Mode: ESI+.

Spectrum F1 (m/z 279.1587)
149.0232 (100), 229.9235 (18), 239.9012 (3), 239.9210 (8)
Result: Ion C16H23O4+, likely [M+H]+ of C16H22O4; structure open. This scan alone may not settle the call. Retention time: 5.7 min.
Assigned peaks: 149.0232 C8H5O3+
Chance of each structure for C16H22O4 [M+H]+: Dibutyl phthalate, CCCCOC(=O)c1ccccc1C(=O)OCCCC: 0.30; Diisobutyl phthalate, CC(C)COC(=O)c1ccccc1C(=O)OCC(C)C: 0.10; MEHP, CCCCC(CC)COC(=O)c1ccccc1C(=O)O: 0.07; Octyl hydrogen phthalate, CCCCCCCCOC(=O)c1ccccc1C(=O)O: 0.05; not listed: 0.48

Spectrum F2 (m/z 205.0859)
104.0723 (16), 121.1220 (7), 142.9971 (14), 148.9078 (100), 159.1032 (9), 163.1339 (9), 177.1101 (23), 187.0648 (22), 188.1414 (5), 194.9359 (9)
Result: Tentative composition C12H13O3+. This scan alone may not settle the call. Much of the strong signal is not assigned to this ion. Retention time: 5.4 min.

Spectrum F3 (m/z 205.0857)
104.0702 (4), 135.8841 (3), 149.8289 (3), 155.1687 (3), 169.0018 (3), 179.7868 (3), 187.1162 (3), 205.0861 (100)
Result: Tentative composition C12H13O3+. This scan alone may not settle the call. Retention time: 5.5 min.

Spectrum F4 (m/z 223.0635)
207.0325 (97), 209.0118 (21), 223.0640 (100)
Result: Reads as siloxane background ion. Retention time: 5.2 min.

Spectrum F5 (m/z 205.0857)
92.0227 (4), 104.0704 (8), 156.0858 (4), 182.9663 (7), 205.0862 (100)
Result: Tentative composition C12H13O3+. This scan alone may not settle the call. Retention time: 5.7 min.

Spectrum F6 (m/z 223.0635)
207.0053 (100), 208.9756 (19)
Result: Reads as siloxane background ion. This scan alone may not settle the call. Retention time: 5.3 min.

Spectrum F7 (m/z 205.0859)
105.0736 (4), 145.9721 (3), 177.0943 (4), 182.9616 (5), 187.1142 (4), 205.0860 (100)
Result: Tentative composition C12H13O3+. This scan alone may not settle the call. Retention time: 5.3 min.

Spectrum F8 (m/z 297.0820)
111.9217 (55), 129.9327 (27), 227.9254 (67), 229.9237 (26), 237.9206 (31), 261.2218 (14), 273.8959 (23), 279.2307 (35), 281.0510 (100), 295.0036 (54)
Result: Reads as siloxane background ion. This scan alone may not settle the call. Retention time: 5.1 min.

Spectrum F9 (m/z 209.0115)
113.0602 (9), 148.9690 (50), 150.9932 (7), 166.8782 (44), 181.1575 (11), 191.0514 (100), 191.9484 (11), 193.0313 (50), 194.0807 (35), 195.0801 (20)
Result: Reads as inorganic or metal-containing ion. This scan alone may not settle the call. Retention time: 5.3 min.

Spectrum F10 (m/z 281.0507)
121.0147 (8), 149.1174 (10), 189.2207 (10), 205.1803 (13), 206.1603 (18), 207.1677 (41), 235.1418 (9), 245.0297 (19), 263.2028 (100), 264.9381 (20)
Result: Precursor loses 2 H2O to 245.0297. Formula: undetermined. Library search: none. Retention time: 5.3 min.

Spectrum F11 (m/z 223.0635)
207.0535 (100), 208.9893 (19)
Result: Reads as siloxane background ion. This scan alone may not settle the call. Retention time: 5.2 min.

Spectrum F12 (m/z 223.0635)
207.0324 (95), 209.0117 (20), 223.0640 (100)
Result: Reads as siloxane background ion. Retention time: 5.3 min.

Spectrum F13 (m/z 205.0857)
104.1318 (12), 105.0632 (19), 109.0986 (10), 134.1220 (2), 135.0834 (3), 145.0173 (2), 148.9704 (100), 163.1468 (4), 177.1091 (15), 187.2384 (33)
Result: Tentative composition C12H13O3+. This scan alone may not settle the call. Much of the strong signal is not assigned to this ion. Retention time: 5.5 min.

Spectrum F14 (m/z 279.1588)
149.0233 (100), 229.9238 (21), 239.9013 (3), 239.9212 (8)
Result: Ion C16H23O4+, likely [M+H]+ of C16H22O4; structure open. This scan alone may not settle the call. Retention time: 5.5 min.
Assigned peaks: 149.0233 C8H5O3+
Chance of each structure for C16H22O4 [M+H]+: Octyl hydrogen phthalate, CCCCCCCCOC(=O)c1ccccc1C(=O)O: 0.22; Dibutyl phthalate, CCCCOC(=O)c1ccccc1C(=O)OCCCC: 0.06; Diisobutyl phthalate, CC(C)COC(=O)c1ccccc1C(=O)OCC(C)C: 0.06; not listed: 0.66

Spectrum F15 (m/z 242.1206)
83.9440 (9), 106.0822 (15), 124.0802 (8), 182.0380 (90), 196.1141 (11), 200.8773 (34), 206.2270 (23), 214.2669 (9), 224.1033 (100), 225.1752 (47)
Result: Tentative composition C12H20NO2S+. This scan alone may not settle the call. Much of the strong signal is not assigned to this ion. Retention time: 5.6 min.

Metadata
Instrument: LTQ Velos ETD
Study design: Plasma lipidomics (LC-MS/MS) of people in a rare undiagnosed disease network, their relatives and a reference population without known metabolic disease. The design supports comparing patient and family samples against reference individuals, with blanks and NIST plasma QCs monitoring data quality.
Run type: blank
Method: LC-MS/MS lipidomics positive mode
Project: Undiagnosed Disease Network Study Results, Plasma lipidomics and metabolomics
